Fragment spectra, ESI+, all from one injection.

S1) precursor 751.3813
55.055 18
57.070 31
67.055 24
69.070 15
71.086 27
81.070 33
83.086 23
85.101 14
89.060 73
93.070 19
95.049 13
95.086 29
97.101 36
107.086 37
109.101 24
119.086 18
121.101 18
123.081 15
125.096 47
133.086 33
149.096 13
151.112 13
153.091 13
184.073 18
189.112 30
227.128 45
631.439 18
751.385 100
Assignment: By mass alone: 151.112 C10H15O+, 149.096 C10H13O+, 119.086 C9H11+, 109.101 C8H13+, 107.086 C8H11+, 97.101 C7H13+, 95.086 C7H11+, 93.070 C7H9+, 89.060 C4H9O2+, 85.101 C6H13+, 83.086 C6H11+, 81.070 C6H9+, 71.086 C5H11+, 69.070 C5H9+, 67.055 C5H7+, 57.070 C4H9+, 55.055 C4H7+. No formula scored well. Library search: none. Retention 5.3 min.

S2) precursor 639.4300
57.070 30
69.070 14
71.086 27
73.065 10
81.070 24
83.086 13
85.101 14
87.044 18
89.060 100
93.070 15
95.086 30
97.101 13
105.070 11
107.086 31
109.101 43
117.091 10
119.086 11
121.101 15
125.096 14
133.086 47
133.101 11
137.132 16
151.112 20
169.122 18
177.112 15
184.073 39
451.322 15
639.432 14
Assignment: By mass alone: 151.112 C10H15O+, 137.132 C10H17+, 119.086 C9H11+, 117.091 C6H13O2+, 109.101 C8H13+, 107.086 C8H11+, 105.070 C8H9+, 97.101 C7H13+, 95.086 C7H11+, 93.070 C7H9+, 89.060 C4H9O2+, 87.044 C4H7O2+, 85.101 C6H13+, 83.086 C6H11+, 81.070 C6H9+, 73.065 C4H9O+, 71.086 C5H11+, 69.070 C5H9+, 57.070 C4H9+. Ranked ion formulas (unconfirmed): C32H63O12+ 0.33. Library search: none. Retention 5.3 min.

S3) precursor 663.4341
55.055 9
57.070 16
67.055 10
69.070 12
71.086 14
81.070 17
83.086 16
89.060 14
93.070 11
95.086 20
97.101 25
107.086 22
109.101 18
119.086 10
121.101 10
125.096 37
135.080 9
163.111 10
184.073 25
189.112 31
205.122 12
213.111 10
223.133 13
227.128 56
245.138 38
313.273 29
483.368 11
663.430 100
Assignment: By mass alone: 119.086 C9H11+, 109.101 C8H13+, 107.086 C8H11+, 97.101 C7H13+, 95.086 C7H11+, 93.070 C7H9+, 89.060 C4H9O2+, 83.086 C6H11+, 81.070 C6H9+, 71.086 C5H11+, 69.070 C5H9+, 67.055 C5H7+, 57.070 C4H9+, 55.055 C4H7+. Ranked ion formulas (unconfirmed): C34H63O12+ 0.14. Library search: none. Retention 5.3 min.

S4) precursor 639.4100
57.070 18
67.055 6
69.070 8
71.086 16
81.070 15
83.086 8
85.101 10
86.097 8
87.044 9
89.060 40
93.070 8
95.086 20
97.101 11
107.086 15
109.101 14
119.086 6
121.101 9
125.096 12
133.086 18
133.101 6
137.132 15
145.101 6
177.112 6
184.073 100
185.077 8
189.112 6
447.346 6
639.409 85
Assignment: Ranked ion formulas (unconfirmed): C35H59O10+ 0.71. Top candidate: [M+H]+ of C35H58O10. Assuming C35H59O10+: fragment formulas: 447.346 C28H47O4+, 189.112 C9H17O4+, 145.101 C11H13+, 137.132 C10H17+, 119.086 C9H11+, 109.101 C8H13+, 107.086 C8H11+, 97.101 C7H13+, 95.086 C7H11+, 93.070 C7H9+, 87.044 C4H7O2+, 85.101 C6H13+, 83.086 C6H11+, 81.070 C6H9+, 71.086 C5H11+, 69.070 C5H9+, 67.055 C5H7+, 57.070 C4H9+. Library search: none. Retention 5.4 min.

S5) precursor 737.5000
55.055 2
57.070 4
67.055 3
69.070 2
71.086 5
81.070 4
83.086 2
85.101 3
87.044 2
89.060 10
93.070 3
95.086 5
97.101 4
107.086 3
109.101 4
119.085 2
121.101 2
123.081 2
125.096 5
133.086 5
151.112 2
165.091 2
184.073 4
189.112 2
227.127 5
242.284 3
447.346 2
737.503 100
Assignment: By mass alone: 151.112 C10H15O+, 119.085 C9H11+, 109.101 C8H13+, 107.086 C8H11+, 97.101 C7H13+, 95.086 C7H11+, 93.070 C7H9+, 89.060 C4H9O2+, 87.044 C4H7O2+, 85.101 C6H13+, 83.086 C6H11+, 81.070 C6H9+, 71.086 C5H11+, 69.070 C5H9+, 67.055 C5H7+, 57.070 C4H9+, 55.055 C4H7+. No formula scored well. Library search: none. Retention 5.4 min.

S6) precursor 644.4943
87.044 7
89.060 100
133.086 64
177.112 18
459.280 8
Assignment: C32H70NO11+; most likely C32H66O11 as [M+NH4]+. No structure assigned. Class: Organooxygen compounds. Retention 5.4 min.
Candidates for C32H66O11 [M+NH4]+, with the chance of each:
  CCCCCCCCCCCCOCCOCCOCCOCCOCCOCCOCCOCCOCCOCCO, p=0.37
  CC(C)CC(C)CC(CC(C)C)OCCOCCOCCOCCOCCOCCOCCOCCOCCOCCO, p=0.06
  CCCCCCCCCCC(C)OCCOCCOCCOCCOCCOCCOCCOCCOCCOCCO (in silico), p=0.04
  other, p=0.53
Peak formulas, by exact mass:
  87.044 C4H7O2+
  89.060 C4H9O2+
  177.112 C8H17O4+
  459.280 C20H43O11+ (loss of C12H27N)

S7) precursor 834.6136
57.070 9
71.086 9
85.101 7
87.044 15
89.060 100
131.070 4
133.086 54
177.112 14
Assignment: [M+NH4]+ of C41H84O15; a weak lead is CCCCCCCCCCCCCOCCOCCOCCOCCOCCOCCOCCOCCOCCOCCOCCOCCOCCOCCO or something close to it. Class: Organooxygen compounds. Retention 5.5 min.
Candidates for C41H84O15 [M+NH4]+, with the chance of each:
  CCCCCCCCCCCCCOCCOCCOCCOCCOCCOCCOCCOCCOCCOCCOCCOCCOCCOCCO, p=0.37
  CC(C)CCCCCCCCCCOCCOCCOCCOCCOCCOCCOCCOCCOCCOCCOCCOCCOCCOCCO, p=0.05
  other, p=0.58
Peak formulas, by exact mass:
  57.070 C4H9+
  71.086 C5H11+
  85.101 C6H13+
  87.044 C4H7O2+
  89.060 C4H9O2+
  131.070 C6H11O3+
  177.112 C8H17O4+

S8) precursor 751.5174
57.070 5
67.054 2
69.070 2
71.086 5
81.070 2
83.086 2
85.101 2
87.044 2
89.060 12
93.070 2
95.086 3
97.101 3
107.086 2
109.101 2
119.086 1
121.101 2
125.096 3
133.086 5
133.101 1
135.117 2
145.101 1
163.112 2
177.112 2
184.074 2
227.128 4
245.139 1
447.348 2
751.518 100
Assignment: C37H76NaO13+; most likely C37H76O13 as [M+Na]+. No structure assigned. This ion alone may not settle the call. Retention 5.5 min.
Peak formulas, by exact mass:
  57.070 C4H9+
  67.054 C5H7+
  69.070 C5H9+
  71.086 C5H11+
  81.070 C6H9+
  83.086 C6H11+
  85.101 C6H13+
  87.044 C4H7O2+
  89.060 C4H9O2+
  93.070 C7H9+
  95.086 C7H11+
  97.101 C7H13+
  107.086 C8H11+
  109.101 C8H13+
  119.086 C9H11+
  135.117 C10H15+
  145.101 C11H13+
  163.112 C11H15O+
  177.112 C8H17O4+
  184.074 C9H12O4+•
  227.128 C12H19O4+
  245.139 C12H21O5+
  751.518 precursor

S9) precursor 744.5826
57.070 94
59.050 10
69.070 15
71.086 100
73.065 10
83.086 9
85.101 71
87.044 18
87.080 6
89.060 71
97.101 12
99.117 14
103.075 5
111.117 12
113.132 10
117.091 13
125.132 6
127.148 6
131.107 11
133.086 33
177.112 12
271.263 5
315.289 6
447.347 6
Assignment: C38H82NO12+; most likely C38H78O12 as [M+NH4]+. No structure assigned. Class: Organooxygen compounds. Retention 5.7 min.
Candidates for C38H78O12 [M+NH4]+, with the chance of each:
  CCCCCCCCCCCCOCC(C)OCC(C)OCC(C)OCC(C)OCCOCCOCCOCCOCCOCCOCCO (in silico), p=0.15
  other, p=0.85
Peak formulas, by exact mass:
  57.070 C4H9+
  59.050 C3H7O+
  69.070 C5H9+
  71.086 C5H11+
  73.065 C4H9O+
  83.086 C6H11+
  85.101 C6H13+
  87.044 C4H7O2+
  87.080 C5H11O+
  89.060 C4H9O2+
  97.101 C7H13+
  99.117 C7H15+
  103.075 C5H11O2+
  111.117 C8H15+
  113.132 C8H17+
  117.091 C6H13O2+
  125.132 C9H17+
  127.148 C9H19+
  131.107 C7H15O2+
  177.112 C8H17O4+
  271.263 C17H35O2+
  315.289 C19H39O3+

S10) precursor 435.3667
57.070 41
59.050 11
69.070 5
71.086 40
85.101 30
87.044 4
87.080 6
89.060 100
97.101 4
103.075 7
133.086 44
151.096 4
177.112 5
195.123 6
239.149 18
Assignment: [M+H]+ of C24H50O6; a weak lead is CCCCCCCCCCCCCCOCCOCCOCCOCCOCCO or something close to it. Class: Organooxygen compounds. Retention 5.7 min.
Candidates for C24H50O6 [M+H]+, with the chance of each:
  CCCCCCCCCCCCCCOCCOCCOCCOCCOCCO, p=0.53
  other, p=0.47
Peak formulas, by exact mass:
  57.070 C4H9+
  59.050 C3H7O+
  69.070 C5H9+
  71.086 C5H11+
  85.101 C6H13+
  87.044 C4H7O2+
  87.080 C5H11O+
  97.101 C7H13+
  103.075 C5H11O2+
  151.096 C6H15O4+
  195.123 C8H19O5+
  239.149 C10H23O6+ (loss of C14H28)

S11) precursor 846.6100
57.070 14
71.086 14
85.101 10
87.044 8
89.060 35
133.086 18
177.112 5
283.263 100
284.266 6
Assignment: Likely CCCCCCCCCCCCCCCC(=O)OCCOCCOCCOCCOCCOCCOCCOCCOCCOCCOCCOCCOCCO or a close isomer (C42H84O15, [M+NH4]+). Retention 5.7 min.
Candidates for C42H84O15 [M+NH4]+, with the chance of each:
  CCCCCCCCCCCCCCCC(=O)OCCOCCOCCOCCOCCOCCOCCOCCOCCOCCOCCOCCOCCO, p=0.72
  other, p=0.28
Peak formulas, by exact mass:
  57.070 C4H9+
  71.086 C5H11+
  85.101 C6H13+
  87.044 C4H7O2+
  89.060 C4H9O2+
  177.112 C8H17O4+
  283.263 C18H35O2+

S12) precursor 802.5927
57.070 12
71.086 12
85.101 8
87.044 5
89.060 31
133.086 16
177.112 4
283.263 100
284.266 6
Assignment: Likely CCCCCCCCCCCCCCCC(=O)OCCOCCOCCOCCOCCOCCOCCOCCOCCOCCOCCOCCO or a close isomer (C40H80O14, [M+NH4]+). Class: Fatty Acyls. Retention 5.7 min.
Candidates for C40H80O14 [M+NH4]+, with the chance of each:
  CCCCCCCCCCCCCCCC(=O)OCCOCCOCCOCCOCCOCCOCCOCCOCCOCCOCCOCCO, p=0.71
  other, p=0.29
Peak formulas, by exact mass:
  57.070 C4H9+
  71.086 C5H11+
  85.101 C6H13+
  87.044 C4H7O2+
  89.060 C4H9O2+
  177.112 C8H17O4+
  283.263 C18H35O2+

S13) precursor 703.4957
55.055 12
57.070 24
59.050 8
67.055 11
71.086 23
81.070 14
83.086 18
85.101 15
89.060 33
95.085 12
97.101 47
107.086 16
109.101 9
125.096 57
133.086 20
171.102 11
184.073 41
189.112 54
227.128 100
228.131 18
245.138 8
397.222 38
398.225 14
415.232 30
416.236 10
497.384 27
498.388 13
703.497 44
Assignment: By mass alone: 109.101 C8H13+, 107.086 C8H11+, 97.101 C7H13+, 95.085 C7H11+, 89.060 C4H9O2+, 85.101 C6H13+, 83.086 C6H11+, 81.070 C6H9+, 71.086 C5H11+, 67.055 C5H7+, 59.050 C3H7O+, 57.070 C4H9+, 55.055 C4H7+. No formula scored well. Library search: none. Retention 6.0 min.

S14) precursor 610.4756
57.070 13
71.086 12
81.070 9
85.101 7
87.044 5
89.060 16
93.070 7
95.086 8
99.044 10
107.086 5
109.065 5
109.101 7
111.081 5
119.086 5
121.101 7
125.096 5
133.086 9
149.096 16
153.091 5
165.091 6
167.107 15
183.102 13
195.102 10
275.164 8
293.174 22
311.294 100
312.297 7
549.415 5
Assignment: By mass alone: 149.096 C10H13O+, 111.081 C7H11O+, 109.101 C8H13+, 107.086 C8H11+, 99.044 C5H7O2+, 95.086 C7H11+, 93.070 C7H9+, 89.060 C4H9O2+, 87.044 C4H7O2+, 85.101 C6H13+, 81.070 C6H9+, 71.086 C5H11+, 57.070 C4H9+. No formula scored well. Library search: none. Retention 6.1 min.

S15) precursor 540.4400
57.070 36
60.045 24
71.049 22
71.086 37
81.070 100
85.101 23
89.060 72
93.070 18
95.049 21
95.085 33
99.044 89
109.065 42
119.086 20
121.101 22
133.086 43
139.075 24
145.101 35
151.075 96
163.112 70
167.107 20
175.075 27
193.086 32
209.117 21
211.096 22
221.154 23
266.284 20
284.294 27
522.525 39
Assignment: By mass alone: 145.101 C11H13+, 119.086 C9H11+, 109.065 C7H9O+, 99.044 C5H7O2+, 95.085 C7H11+, 95.049 C6H7O+, 93.070 C7H9+, 89.060 C4H9O2+, 85.101 C6H13+, 81.070 C6H9+, 71.086 C5H11+, 71.049 C4H7O+, 60.045 C2H6NO+, 57.070 C4H9+. No formula scored well. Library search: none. Retention 6.3 min.

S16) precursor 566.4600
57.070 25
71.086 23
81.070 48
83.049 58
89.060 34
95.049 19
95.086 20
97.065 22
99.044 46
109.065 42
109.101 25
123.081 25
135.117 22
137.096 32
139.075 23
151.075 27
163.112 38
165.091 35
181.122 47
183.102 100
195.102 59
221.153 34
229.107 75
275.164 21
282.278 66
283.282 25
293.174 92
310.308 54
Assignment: Tentative composition C30H64NO8+. This spectrum alone may not be enough to confirm it. Retention 6.4 min.
Candidates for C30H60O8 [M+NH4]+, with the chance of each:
  CCCCCCCCCCCCCCCCCC(=O)OCCOCCOCCOCCOCCOCCO, p=0.14
  CCCCCCCCCCCCCCCCC(CCOCCOCCOCCOCCOCCO)C(=O)O, p=0.03
  other, p=0.83
Peak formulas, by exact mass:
  57.070 C4H9+
  71.086 C5H11+
  81.070 C6H9+
  83.049 C5H7O+
  95.049 C6H7O+
  95.086 C7H11+
  97.065 C6H9O+
  99.044 C5H7O2+
  109.065 C7H9O+
  109.101 C8H13+
  135.117 C10H15+
  137.096 C9H13O+
  139.075 C8H11O2+
  151.075 C9H11O2+
  163.112 C11H15O+
  165.091 C10H13O2+
  181.122 C11H17O2+
  183.102 C10H15O3+
  195.102 C11H15O3+
  221.153 C14H21O2+
  229.107 C11H17O5+
  275.164 C17H23O3+
  293.174 C17H25O4+

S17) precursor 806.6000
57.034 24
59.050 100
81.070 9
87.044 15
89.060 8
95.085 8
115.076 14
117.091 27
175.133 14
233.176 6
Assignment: By mass alone: 117.091 C6H13O2+, 115.076 C6H11O2+, 95.085 C7H11+, 89.060 C4H9O2+, 87.044 C4H7O2+, 81.070 C6H9+, 59.050 C3H7O+, 57.034 C3H5O+. No formula scored well. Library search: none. Retention 6.7 min.

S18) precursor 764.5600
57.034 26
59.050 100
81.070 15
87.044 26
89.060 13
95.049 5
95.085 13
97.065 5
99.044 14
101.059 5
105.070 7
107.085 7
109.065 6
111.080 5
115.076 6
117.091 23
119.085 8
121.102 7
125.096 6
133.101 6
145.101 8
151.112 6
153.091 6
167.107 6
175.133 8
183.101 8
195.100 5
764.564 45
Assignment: Tentative composition C42H79NNaO9+. This ion alone may not settle the call. Retention 6.8 min.
Peak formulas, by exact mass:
  57.034 C3H5O+
  59.050 C3H7O+
  81.070 C6H9+
  87.044 C4H7O2+
  95.049 C6H7O+
  95.085 C7H11+
  97.065 C6H9O+
  99.044 C5H7O2+
  101.059 C5H9O2+
  105.070 C8H9+
  107.085 C8H11+
  109.065 C7H9O+
  111.080 C7H11O+
  115.076 C6H11O2+
  117.091 C6H13O2+
  119.085 C9H11+
  145.101 C11H13+
  151.112 C10H15O+
  153.091 C9H13O2+
  167.107 C10H15O2+
  175.133 C9H19O3+
  183.101 C10H15O3+
  764.564 precursor

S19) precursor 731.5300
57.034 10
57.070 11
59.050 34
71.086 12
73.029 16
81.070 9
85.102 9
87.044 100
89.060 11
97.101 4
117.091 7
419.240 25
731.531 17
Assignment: By mass alone: 117.091 C6H13O2+, 89.060 C4H9O2+, 87.044 C4H7O2+, 85.102 C6H13+, 81.070 C6H9+, 73.029 C3H5O2+, 71.086 C5H11+, 59.050 C3H7O+, 57.070 C4H9+, 57.034 C3H5O+. No formula scored well. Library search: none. Retention 6.8 min.

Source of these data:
Organism: Homo sapiens
MS platform: Q Exactive
Preparation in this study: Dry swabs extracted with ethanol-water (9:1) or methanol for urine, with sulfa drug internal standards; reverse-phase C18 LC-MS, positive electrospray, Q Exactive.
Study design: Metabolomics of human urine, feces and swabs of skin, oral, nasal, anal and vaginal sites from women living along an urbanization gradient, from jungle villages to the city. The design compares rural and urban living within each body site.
Extract: ethanol-water (9:1)
Method: C18 positive ESI, Q Exactive
Material: anal region
Clinical group: healthy
Project: Amerindians UrbanizationGradient
Tags: feces, urine, skin, urban
